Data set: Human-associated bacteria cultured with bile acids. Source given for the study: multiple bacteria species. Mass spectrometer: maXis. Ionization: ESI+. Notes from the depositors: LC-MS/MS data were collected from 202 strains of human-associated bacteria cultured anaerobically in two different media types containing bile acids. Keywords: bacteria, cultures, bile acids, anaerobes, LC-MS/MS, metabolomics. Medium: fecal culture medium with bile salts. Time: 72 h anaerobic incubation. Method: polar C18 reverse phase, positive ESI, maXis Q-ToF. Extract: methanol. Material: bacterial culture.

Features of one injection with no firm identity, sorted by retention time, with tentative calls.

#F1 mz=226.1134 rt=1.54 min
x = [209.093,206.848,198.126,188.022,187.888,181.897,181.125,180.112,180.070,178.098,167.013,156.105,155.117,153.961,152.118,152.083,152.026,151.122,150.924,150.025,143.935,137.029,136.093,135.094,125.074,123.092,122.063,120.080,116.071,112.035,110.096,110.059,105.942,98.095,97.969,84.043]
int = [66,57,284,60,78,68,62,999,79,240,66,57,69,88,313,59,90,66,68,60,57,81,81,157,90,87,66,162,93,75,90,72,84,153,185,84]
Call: Low-mass fragments fit 152.118 C8H14N3+, 123.092 C7H11N2+.

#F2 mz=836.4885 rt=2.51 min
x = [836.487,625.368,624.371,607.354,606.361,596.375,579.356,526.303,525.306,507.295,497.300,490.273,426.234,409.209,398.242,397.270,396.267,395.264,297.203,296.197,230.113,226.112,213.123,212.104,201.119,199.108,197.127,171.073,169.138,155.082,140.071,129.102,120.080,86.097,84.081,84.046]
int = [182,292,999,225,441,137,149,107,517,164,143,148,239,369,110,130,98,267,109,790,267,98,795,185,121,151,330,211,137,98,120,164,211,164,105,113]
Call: Low-mass fragments fit 155.082 C7H11N2O2+, 86.097 C5H12N+, 84.081 C5H10N+. Possible markers: 86.097 (leucine or isoleucine immonium).

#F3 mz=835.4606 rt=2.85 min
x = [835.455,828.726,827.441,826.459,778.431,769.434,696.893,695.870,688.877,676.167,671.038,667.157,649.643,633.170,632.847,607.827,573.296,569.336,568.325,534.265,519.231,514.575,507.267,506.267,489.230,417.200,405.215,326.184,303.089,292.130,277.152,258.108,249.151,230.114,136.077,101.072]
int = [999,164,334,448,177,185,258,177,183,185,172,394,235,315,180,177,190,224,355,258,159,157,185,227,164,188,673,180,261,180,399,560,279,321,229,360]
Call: C39H63N8O12+; most likely C39H62N8O12 as [M+H]+. No structure assigned. This scan alone may not settle the call.

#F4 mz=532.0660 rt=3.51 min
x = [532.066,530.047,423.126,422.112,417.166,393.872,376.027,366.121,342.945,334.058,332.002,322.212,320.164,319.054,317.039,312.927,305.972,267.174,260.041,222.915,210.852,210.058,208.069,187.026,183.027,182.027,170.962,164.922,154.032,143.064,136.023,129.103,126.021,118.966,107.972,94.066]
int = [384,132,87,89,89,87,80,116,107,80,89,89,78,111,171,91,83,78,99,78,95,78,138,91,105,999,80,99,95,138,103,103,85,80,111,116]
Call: Low-mass fragments fit 129.103 C6H13N2O+, 94.066 C6H8N+.

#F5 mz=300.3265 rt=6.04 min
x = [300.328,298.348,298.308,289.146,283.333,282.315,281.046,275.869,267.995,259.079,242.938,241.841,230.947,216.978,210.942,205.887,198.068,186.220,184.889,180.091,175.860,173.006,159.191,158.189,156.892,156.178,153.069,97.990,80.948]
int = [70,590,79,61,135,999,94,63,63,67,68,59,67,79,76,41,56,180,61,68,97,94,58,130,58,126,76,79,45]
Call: Best ion formula, uncertain: C19H42NO+.
